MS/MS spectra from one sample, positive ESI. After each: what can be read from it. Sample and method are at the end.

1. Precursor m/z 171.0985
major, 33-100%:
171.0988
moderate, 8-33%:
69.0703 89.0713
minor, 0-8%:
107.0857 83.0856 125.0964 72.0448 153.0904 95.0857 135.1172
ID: Ion formula probably C7H16NaO3+. Another ion of the same compound would help confirm this. Eluted at 845 s.

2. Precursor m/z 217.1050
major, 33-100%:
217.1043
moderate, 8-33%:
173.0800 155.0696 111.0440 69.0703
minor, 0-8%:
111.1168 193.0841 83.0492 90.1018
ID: Fragments with one fitting formula: 111.0440 C6H7O2+, 90.1018 C3H12N3+. Eluted at 845 s.

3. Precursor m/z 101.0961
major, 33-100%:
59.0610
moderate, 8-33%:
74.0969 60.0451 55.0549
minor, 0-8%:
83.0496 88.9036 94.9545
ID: Ion formula probably C6H13O+. A better scan would help confirm this. Much of the strong signal is not assigned to this ion. Eluted at 846 s.

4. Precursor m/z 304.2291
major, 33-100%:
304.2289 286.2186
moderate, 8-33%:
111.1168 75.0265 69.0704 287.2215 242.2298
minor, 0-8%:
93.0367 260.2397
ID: Mass differences fit H2O to 286.2186. Candidate ion formulas, none certain: C16H34NO2S+ (80% of fragment height). The first would be C16H33NO2S as [M+H]+. Under C16H34NO2S+: main product ions: 286.2186 C16H32NOS+, 111.1168 C8H15+, 93.0367 C3H9OS+, 75.0265 C3H7S+, 69.0704 C5H9+. Eluted at 846 s.

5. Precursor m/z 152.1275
major, 33-100%:
73.0652 [C4H9O+ (piece *CCOCC)] 89.0599 [C4H9O2+] 135.1011 [C6H15O3+]
moderate, 8-33%:
117.0909 [C6H13O2+] 59.0498 [C3H7O+] 88.0044
minor, 0-8%:
115.9643 97.0097 111.0442 107.0860 133.9750
ID: Likely 2-(2-Ethoxyethoxy)ethanol, CCOCCOCCO (C6H14O3, [M+NH4]+). Eluted at 847 s.
Ranked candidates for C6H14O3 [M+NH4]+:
  0.80 2-(2-Ethoxyethoxy)ethanol, CCOCCOCCO
  0.20 something else

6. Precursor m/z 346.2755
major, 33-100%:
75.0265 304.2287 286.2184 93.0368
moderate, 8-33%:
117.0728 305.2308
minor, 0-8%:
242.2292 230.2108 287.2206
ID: Mass differences fit C3H6 to 304.2287. Candidate ion formulas, none certain: C19H40NO2S+ (79% of fragment height). Eluted at 852 s.

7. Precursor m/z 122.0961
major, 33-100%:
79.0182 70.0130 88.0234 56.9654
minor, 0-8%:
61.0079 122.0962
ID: Ion formula probably C8H12N+. The call may need more than this one scan. Much of the strong signal is not assigned to this ion. Eluted at 853 s.

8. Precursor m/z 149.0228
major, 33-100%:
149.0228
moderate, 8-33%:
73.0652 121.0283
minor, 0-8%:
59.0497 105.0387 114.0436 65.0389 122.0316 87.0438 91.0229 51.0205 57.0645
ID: Composition C8H5O3+; not identified further. Eluted at 853 s.

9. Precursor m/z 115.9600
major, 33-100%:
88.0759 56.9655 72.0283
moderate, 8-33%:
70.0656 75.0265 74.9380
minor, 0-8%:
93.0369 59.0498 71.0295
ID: No annotation. Eluted at 854 s.

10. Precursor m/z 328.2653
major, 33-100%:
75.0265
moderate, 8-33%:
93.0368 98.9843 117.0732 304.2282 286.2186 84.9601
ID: Mass differences fit C3H6 to 286.2186. Candidate ion formulas, none certain: C19H38NOS+ (55% of fragment height). Eluted at 854 s.

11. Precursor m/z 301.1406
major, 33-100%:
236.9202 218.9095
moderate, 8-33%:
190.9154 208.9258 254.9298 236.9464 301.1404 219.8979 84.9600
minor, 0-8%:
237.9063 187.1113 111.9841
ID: Ion formula probably C18H21O4+. Possibly formed in the source. Much of the strong signal is not assigned to this ion. Eluted at 855 s.

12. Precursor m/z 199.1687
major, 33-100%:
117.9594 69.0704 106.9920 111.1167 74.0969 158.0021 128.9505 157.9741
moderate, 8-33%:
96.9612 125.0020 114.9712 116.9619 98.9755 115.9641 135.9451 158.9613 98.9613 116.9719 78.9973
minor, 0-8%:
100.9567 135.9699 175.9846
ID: Ion C12H23O2+, likely [M+H]+ of C12H22O2; structure open. Much of the strong signal is not assigned to this ion. Eluted at 856 s.

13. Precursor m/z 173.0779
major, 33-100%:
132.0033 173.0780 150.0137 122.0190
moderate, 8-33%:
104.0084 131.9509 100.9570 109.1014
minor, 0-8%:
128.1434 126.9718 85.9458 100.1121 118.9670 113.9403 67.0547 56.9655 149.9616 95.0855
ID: Ion formula probably C6H14NaO4+. Much of the strong signal is not assigned to this ion. Eluted at 856 s.

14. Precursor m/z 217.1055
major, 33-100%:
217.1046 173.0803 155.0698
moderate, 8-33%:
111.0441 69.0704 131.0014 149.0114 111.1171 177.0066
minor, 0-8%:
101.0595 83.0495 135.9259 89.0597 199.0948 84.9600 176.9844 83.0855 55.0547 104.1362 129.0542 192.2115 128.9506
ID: Candidate ion formulas, none certain: C10H17O5+ (64% of fragment height). The first would be C10H16O5 as [M+H]+. Under C10H17O5+: peaks explained: 173.0803 C8H13O4+, 155.0698 C8H11O3+, 111.1171 C8H15+, 111.0441 C6H7O2+, 101.0595 C5H9O2+, 89.0597 C4H9O2+, 83.0855 C6H11+, 83.0495 C5H7O+, 69.0704 C5H9+, 55.0547 C4H7+. Eluted at 858 s.

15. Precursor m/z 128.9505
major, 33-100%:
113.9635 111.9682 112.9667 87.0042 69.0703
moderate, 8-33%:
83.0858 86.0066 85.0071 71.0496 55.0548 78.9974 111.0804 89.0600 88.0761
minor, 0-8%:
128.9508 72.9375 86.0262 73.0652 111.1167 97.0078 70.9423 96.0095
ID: Ion formula probably C2H3Cl2O2+. The call may need more than this one scan. Much of the strong signal is not assigned to this ion. Eluted at 860 s.

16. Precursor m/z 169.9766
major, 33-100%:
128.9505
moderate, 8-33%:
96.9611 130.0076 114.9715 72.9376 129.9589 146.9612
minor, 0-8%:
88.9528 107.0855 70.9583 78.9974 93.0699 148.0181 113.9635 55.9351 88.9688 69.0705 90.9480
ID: Probably not a sample metabolite as such: iron adduct ion, FeC4H6N2O2+. Eluted at 861 s.

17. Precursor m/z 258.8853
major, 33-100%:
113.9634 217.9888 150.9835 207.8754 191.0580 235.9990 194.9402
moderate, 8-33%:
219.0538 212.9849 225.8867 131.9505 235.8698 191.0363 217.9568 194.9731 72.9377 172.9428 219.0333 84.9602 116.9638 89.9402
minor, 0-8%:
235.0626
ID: Reads as inorganic or metal-containing ion. Eluted at 863 s.

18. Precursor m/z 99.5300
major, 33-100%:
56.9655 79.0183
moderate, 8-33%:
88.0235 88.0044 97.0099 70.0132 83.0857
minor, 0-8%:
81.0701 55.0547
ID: Unknown. Eluted at 863 s.

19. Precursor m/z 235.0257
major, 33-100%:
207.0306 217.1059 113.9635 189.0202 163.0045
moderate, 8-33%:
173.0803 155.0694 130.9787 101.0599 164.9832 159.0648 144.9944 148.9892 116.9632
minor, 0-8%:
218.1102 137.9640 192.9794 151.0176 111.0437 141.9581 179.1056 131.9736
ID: Probably not a sample metabolite as such: iron adduct ion, FeC7H15O5+. Eluted at 863 s.

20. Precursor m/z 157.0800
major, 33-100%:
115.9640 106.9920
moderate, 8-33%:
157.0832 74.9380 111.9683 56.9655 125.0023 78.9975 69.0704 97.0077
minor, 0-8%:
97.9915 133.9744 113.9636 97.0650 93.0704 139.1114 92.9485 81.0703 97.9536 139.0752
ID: Reads as inorganic or metal-containing ion. A better scan would help confirm this. Eluted at 864 s.

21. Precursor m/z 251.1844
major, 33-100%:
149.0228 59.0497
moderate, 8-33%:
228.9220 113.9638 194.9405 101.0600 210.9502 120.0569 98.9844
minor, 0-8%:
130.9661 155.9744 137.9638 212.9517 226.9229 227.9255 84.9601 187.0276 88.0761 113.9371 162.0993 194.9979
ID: Fragments with one fitting formula: 59.0497 C3H7O+. Eluted at 865 s.

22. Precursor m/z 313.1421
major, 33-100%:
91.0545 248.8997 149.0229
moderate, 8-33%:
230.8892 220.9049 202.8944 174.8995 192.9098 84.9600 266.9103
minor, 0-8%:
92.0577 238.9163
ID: Tentatively Benzyl butyl phthalate, CCCCOC(=O)c1ccccc1C(=O)OCc1ccccc1 or a related isomer (C19H20O4, [M+H]+). Much of the strong signal is not assigned to this ion. Eluted at 865 s.

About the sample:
Listed for the study as a whole: Bacteria, Fungi
MS platform: Q Exactive Plus
Preparation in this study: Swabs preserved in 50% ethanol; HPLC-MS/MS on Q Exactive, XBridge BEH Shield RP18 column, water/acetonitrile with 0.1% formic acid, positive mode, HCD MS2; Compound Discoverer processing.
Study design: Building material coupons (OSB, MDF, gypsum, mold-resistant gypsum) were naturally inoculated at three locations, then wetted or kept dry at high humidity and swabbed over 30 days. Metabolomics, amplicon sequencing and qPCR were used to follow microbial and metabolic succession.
Material: building material coupon swab
Setting: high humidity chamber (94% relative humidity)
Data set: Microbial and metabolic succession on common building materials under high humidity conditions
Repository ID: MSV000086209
